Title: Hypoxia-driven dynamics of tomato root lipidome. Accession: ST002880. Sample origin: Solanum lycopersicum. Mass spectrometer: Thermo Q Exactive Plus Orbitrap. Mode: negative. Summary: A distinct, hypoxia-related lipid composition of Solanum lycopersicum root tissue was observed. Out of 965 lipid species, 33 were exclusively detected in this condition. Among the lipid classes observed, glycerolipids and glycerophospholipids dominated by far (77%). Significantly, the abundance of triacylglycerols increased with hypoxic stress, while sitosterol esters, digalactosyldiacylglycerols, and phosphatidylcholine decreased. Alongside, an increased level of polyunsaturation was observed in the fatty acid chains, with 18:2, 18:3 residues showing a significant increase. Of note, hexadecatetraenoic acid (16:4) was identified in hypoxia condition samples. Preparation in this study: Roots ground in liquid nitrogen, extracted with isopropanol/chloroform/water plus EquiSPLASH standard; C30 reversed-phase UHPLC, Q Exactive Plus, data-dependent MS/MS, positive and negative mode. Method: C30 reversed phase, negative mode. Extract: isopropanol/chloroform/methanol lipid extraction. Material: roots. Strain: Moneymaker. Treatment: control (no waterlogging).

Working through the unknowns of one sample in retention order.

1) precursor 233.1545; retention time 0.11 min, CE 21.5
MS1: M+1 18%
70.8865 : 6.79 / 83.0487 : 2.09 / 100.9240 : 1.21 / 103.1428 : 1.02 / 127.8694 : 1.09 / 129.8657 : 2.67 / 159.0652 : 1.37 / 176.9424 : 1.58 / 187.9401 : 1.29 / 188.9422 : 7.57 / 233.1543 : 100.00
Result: Reads as inorganic or metal-containing ion. A better scan would help confirm this.

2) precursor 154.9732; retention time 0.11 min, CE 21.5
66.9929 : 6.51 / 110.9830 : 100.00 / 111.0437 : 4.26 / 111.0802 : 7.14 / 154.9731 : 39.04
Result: Reads as inorganic or metal-containing ion.

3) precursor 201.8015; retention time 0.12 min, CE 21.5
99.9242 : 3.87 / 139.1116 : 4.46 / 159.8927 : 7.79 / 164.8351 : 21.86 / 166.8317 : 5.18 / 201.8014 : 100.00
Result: Reads as inorganic or metal-containing ion.

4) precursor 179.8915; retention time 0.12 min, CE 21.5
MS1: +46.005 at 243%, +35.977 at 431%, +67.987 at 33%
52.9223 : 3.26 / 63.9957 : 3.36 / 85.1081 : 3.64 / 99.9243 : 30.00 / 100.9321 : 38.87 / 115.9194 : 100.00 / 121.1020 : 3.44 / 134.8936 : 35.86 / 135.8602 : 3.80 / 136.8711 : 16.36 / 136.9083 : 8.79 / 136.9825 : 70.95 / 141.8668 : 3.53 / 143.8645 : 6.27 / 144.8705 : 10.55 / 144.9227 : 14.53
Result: Reads as inorganic or metal-containing ion.

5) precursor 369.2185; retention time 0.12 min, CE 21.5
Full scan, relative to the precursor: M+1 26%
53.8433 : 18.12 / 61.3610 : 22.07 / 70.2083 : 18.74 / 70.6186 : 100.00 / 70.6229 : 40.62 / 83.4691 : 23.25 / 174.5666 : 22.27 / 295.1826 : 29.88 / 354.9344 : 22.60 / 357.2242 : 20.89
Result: Ion formula probably C22H29N2O3-. Much of the strong signal is not assigned to this ion.

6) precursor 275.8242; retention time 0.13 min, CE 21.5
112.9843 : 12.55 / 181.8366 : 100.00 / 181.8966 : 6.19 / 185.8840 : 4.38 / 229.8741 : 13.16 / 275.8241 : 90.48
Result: Reads as inorganic or metal-containing ion.

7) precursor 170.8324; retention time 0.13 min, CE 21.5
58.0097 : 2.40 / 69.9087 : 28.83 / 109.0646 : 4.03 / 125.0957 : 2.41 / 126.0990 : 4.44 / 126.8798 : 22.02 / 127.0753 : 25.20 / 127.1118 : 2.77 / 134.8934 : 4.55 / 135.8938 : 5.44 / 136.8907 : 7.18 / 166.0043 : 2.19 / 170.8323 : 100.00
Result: Reads as inorganic or metal-containing ion. A better scan would help confirm this. The spectrum may be mixed.

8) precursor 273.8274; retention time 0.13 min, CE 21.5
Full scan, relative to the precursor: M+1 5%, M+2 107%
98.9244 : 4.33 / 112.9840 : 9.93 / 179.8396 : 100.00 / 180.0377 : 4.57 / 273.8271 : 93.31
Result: Reads as inorganic or metal-containing ion.

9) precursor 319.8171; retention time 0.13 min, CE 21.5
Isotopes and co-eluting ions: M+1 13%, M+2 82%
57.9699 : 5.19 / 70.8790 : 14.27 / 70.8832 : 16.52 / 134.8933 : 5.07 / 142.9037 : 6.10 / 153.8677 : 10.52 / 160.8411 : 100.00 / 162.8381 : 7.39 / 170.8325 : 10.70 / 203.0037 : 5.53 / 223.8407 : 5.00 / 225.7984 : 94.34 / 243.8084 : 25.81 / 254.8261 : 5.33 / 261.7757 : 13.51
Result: Reads as inorganic or metal-containing ion.

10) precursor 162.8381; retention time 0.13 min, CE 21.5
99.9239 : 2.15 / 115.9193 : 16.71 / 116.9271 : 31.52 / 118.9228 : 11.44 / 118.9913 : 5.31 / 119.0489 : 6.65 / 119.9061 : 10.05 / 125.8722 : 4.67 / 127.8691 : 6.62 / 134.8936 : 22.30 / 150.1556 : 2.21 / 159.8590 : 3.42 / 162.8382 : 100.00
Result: Reads as inorganic or metal-containing ion. The spectrum may be mixed.

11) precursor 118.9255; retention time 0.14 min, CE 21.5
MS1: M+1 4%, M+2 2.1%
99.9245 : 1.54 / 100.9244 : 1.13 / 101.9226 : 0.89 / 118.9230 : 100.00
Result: Reads as inorganic or metal-containing ion.

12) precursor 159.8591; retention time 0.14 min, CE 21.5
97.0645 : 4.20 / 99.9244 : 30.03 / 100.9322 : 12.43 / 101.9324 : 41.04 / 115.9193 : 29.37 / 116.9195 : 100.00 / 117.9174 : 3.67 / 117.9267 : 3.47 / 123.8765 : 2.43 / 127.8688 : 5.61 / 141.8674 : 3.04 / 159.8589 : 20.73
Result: Reads as inorganic or metal-containing ion. The spectrum may be mixed.

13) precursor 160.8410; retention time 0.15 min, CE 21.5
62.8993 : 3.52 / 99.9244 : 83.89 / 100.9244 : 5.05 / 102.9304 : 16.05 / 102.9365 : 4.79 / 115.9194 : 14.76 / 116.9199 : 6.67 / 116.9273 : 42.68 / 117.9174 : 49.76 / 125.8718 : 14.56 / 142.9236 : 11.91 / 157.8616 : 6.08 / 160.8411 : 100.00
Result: Reads as inorganic or metal-containing ion. The spectrum may be mixed.

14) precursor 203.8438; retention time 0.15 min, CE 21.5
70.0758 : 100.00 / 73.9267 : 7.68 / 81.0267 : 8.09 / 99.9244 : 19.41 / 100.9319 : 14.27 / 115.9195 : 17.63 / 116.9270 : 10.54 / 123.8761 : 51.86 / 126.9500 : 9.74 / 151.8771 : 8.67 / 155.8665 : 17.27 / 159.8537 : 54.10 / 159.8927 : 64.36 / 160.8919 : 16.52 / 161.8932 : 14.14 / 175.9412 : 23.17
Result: Reads as inorganic or metal-containing ion. The spectrum may be mixed.

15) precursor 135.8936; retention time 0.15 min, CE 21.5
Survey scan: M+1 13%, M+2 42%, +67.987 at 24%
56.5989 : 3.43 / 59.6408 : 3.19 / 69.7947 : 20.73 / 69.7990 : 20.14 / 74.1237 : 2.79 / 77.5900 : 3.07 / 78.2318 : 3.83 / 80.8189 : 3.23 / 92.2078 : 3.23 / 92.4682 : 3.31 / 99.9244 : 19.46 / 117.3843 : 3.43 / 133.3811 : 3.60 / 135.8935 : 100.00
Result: Reads as inorganic or metal-containing ion. A better scan would help confirm this.

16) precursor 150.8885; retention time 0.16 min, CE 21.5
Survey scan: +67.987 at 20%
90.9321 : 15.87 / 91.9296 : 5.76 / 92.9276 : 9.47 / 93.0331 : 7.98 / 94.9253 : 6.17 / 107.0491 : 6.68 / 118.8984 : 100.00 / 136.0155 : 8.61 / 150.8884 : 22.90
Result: Reads as inorganic or metal-containing ion.

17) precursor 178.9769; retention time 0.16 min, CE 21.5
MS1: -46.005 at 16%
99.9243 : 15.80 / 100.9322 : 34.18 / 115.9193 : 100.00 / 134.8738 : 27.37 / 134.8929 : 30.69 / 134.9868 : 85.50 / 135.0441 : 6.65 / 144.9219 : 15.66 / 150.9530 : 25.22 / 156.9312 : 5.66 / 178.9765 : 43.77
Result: Reads as inorganic or metal-containing ion.

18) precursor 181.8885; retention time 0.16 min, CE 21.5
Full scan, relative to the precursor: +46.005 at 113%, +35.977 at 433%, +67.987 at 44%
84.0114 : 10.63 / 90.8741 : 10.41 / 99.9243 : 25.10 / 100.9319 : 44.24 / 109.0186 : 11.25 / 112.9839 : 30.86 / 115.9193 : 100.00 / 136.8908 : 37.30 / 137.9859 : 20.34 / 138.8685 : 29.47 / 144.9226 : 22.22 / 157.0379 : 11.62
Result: Reads as inorganic or metal-containing ion.

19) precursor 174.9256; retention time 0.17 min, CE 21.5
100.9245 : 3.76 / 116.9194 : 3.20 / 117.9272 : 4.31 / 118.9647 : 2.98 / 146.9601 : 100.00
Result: Reads as inorganic or metal-containing ion. The spectrum may be mixed.

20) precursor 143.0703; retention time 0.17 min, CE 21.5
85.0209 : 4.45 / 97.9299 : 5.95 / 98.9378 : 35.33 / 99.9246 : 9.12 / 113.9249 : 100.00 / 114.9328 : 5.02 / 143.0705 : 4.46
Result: Reads as inorganic or metal-containing ion. The spectrum may be mixed.

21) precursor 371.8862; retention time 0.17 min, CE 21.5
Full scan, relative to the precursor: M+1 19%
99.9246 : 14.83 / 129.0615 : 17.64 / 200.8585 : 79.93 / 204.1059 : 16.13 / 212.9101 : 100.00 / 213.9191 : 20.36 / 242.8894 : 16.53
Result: Reads as inorganic or metal-containing ion.

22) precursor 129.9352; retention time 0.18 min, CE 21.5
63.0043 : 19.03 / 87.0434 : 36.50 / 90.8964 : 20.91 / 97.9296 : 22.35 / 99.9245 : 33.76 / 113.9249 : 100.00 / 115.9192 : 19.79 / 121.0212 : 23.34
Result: Reads as inorganic or metal-containing ion.
